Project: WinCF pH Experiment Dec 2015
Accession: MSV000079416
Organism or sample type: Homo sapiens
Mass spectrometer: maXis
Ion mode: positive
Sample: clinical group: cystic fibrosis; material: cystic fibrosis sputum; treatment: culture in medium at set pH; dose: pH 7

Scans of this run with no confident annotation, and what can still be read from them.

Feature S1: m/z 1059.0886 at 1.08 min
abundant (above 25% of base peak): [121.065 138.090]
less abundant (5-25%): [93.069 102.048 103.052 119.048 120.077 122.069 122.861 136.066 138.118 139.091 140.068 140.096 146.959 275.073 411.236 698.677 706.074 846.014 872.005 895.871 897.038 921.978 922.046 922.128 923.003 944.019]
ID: Small ions: 121.065 C8H9O+, 93.069 C7H9+. No confident formula. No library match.

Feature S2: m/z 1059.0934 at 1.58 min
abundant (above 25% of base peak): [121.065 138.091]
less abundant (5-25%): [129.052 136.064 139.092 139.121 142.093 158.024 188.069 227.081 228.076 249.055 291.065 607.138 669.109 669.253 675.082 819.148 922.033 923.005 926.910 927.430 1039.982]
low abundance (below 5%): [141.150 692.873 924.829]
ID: Small ions: 138.091 C8H12NO+, 121.065 C8H9O+. No confident formula. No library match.

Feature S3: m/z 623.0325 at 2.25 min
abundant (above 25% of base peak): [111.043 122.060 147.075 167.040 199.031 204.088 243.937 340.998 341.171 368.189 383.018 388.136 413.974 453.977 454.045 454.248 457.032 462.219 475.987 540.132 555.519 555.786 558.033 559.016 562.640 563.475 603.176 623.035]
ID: Precursor loses CH2O2 + H2O to 559.016. Small ions: 147.075 C5H11N2O3+, 122.060 C7H8NO+. No confident formula. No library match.

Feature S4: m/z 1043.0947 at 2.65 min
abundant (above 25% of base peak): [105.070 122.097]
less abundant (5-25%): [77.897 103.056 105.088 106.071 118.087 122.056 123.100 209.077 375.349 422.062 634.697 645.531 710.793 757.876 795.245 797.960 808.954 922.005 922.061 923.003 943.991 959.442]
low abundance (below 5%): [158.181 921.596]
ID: Small ions: 122.097 C8H12N+, 105.070 C8H9+. No confident formula. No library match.

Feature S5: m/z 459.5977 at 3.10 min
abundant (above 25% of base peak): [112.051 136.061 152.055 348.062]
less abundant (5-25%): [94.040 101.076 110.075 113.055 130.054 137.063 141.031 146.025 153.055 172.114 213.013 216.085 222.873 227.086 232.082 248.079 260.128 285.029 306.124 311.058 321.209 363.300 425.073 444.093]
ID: Small ions: 153.055 C8H9O3+. No confident formula. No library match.

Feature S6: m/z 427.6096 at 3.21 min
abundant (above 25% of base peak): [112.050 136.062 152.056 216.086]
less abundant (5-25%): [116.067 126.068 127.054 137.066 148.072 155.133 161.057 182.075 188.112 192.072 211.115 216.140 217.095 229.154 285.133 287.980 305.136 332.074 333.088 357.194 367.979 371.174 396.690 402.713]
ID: Small ions: 127.054 C10H7+. No confident formula. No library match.

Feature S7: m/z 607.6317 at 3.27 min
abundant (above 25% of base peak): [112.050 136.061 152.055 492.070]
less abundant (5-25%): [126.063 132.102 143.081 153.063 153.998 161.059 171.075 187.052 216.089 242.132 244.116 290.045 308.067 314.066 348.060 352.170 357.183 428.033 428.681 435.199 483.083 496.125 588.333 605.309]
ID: Small ions: 143.081 C6H11N2O2+, 132.102 C6H14NO2+, 112.050 C4H6N3O+. No confident formula. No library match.

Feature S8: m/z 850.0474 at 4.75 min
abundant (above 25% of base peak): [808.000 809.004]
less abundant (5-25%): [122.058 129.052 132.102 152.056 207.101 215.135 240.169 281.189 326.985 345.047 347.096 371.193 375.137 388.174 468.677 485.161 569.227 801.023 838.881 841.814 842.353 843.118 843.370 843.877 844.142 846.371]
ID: Precursor loses C3H6 to 808.000. Small ions: 132.102 C6H14NO2+. No confident formula. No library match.

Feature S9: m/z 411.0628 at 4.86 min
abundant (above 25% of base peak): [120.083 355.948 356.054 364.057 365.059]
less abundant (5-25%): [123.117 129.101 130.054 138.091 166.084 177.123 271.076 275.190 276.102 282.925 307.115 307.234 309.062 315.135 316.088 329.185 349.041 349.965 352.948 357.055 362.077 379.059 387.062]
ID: Precursor loses CH2O2 to 365.059. Small ions: 123.117 C9H15+. No confident formula. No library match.

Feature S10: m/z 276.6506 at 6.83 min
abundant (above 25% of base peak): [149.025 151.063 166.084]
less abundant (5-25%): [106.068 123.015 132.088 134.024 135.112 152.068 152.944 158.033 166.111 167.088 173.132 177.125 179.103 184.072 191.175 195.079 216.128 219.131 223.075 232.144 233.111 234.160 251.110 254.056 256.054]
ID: No confident formula. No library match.

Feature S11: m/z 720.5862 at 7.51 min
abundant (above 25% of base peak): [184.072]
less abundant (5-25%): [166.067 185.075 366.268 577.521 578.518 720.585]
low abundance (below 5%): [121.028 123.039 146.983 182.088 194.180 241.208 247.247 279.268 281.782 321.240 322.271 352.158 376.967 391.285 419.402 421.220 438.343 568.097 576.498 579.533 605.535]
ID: C40H83NO7P+; most likely C40H82NO7P as [M+H]+. No structure assigned. Confidence 0.98.
Peak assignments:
  m/z 121.028 C7H5O2+
  m/z 146.983 C4H4O4P+
  m/z 184.072 C5H15NO4P+
  m/z 279.268 C19H35O+
  m/z 321.240 C20H33O3+
  m/z 322.271 C20H36NO2+
  m/z 577.521 C37H69O4+
  m/z 579.533 C37H71O4+
  m/z 720.585 precursor

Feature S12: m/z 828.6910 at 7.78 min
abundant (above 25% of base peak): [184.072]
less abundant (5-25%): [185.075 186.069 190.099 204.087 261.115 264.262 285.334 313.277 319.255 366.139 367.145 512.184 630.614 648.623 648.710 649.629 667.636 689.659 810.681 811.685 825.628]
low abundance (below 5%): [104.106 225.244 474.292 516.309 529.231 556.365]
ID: C47H95N3O6P+; most likely C47H91N2O6P as [M+NH4]+. No structure assigned. Confidence 0.74.
Peak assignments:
  m/z 104.106 C5H14NO+
  m/z 648.710 C43H90N3+
  m/z 649.629 C46H81O+
  m/z 810.681 C47H93N3O5P+ loss of H2O

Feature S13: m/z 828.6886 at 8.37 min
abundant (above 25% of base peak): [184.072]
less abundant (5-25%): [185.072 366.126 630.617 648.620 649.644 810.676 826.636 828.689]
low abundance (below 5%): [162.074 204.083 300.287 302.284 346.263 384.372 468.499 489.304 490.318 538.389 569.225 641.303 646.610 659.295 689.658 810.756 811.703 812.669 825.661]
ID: C47H95N3O6P+; most likely C47H91N2O6P as [M+NH4]+. No structure assigned. Confidence 0.74.
Peak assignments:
  m/z 300.287 C18H38NO2+
  m/z 302.284 C21H36N+
  m/z 489.304 C24H46N2O6P+
  m/z 630.617 C42H80NO2+
  m/z 649.644 C43H85O3+
  m/z 810.676 C47H93N3O5P+ loss of H2O
  m/z 828.689 precursor

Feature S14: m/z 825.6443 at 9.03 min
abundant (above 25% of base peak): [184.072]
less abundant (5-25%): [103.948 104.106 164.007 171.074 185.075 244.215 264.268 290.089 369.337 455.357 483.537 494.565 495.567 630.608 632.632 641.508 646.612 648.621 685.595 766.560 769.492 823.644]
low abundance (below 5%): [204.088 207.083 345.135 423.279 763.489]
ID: Best ion formula, uncertain: C47H90N2O7P+.
Peak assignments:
  m/z 104.106 C5H14NO+
  m/z 184.072 C5H15NO4P+
  m/z 264.268 C18H34N+
  m/z 455.357 C22H52N2O5P+
  m/z 494.565 C34H72N+
  m/z 632.632 C42H82NO2+
  m/z 646.612 C42H80NO3+

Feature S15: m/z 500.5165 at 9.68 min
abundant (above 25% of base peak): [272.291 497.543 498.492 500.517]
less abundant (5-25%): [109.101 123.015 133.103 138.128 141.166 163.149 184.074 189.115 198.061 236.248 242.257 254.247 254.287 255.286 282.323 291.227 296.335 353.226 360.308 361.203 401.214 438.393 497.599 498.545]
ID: Small ions: 138.128 C9H16N+, 109.101 C8H13+. No confident formula. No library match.

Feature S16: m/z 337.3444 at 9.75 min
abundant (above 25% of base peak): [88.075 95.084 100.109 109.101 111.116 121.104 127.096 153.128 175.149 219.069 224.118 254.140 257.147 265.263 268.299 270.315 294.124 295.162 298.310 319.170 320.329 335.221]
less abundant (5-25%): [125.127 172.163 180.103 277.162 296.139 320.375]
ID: Best ion formula, uncertain: C23H45O+. Another ion of the same compound would help confirm this. Much of the strong signal is not assigned to this ion.

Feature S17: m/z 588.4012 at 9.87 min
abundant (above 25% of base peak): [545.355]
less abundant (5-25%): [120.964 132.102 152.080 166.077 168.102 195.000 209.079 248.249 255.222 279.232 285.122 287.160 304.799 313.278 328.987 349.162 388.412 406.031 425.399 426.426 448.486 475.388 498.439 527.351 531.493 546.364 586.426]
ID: Small ions: 168.102 C9H14NO2+, 132.102 C6H14NO2+. Tentative formulas, best first: C31H59NO7P+ (score 0.11, explains 64%). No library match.

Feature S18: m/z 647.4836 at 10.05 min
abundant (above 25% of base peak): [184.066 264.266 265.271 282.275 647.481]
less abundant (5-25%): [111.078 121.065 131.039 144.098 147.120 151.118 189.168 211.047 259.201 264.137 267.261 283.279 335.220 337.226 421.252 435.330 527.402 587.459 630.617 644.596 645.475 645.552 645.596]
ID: Small ions: 121.065 C8H9O+. No confident formula. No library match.

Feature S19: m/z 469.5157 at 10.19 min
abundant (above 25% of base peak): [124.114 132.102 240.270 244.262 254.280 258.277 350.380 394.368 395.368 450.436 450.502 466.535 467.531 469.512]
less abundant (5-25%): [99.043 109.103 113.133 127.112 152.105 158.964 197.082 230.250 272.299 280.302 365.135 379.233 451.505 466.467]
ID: Precursor loses H2O to 451.505. Small ions: 132.102 C6H14NO2+, 127.112 C8H15O+, 113.133 C8H17+. No confident formula. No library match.
